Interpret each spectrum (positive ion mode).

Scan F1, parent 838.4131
110.0700	10
115.0859	16	C5H11N2O+
120.0803	13	C8H10N+
129.1029	10	C6H13N2O+
136.0749	13	C8H10NO+
169.0955	13	C6H11N5O+•
169.1335	14	C9H17N2O+
183.1489	32	C10H19N2O+
198.1236	20	C9H16N3O2+
199.1063	14	C7H13N5O2+•
211.1433	58	C11H19N2O2+
217.1325	26
226.1176	100	C10H16N3O3+
226.1538	16	C9H18N6O+•
227.1107	20
233.1272	17	C11H15N5O+•
245.1280	26	C14H17N2O2+
268.1635	13
282.1823	13	C16H26O4+•
294.1804	10	C15H24N3O3+
309.1623	10
323.1715	19	C15H23N4O4+
324.2264	12
339.1992	18	C11H27N6O6+
340.1661	20	C19H22N3O3+
354.1748	15	C14H28NO9+
410.2402	11	C19H32N5O5+
437.2194	16
453.2417	20	C31H33O3+
465.2086	10
473.2404	12
507.2256	11
578.3000	10	C36H40N3O4+
579.3073	12
598.3188	10
660.8744	10
What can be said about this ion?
Tentative composition C45H56N7O9+. Eluted at 302 s.

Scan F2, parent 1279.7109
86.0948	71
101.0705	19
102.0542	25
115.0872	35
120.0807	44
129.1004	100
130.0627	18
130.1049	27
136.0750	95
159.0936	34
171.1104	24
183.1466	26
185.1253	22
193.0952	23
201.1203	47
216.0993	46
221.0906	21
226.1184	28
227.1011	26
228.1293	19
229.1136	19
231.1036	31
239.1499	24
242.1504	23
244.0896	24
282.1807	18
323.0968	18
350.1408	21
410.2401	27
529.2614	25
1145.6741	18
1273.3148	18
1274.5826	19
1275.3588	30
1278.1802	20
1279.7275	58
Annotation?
Fragments with one fitting formula: 120.0807 C8H10N+, 101.0705 C4H9N2O+. No formula scored well. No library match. Eluted at 322 s.

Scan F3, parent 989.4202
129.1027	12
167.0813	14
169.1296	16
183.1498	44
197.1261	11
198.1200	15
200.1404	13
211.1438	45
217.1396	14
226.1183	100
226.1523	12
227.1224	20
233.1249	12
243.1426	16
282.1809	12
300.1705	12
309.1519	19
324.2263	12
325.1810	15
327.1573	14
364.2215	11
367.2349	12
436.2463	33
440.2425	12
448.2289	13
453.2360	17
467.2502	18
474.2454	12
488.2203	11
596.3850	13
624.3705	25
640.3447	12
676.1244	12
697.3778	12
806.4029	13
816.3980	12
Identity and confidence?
Fragments with one fitting formula: 167.0813 C8H11N2O2+, 129.1027 C6H13N2O+. No formula scored well. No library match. Eluted at 323 s.

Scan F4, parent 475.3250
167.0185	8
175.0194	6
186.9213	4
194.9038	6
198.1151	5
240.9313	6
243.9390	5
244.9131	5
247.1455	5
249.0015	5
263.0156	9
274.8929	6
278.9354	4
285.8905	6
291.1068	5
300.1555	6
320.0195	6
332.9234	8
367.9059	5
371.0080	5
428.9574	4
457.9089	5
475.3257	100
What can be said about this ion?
The ion is C24H44N4NaO4+. Another ion of the same compound would help confirm this. Eluted at 193 s.

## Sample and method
Sample origin: Homo sapiens
Instrument: maXis
Run details: material: breast milk; method: positive ESI, C18 RP-UPLC, maXis Impact, 10 uL injection; clinical group: healthy; extract: methanol-water (4:1)
Tags: breast milk, GNPS, SEED CMI
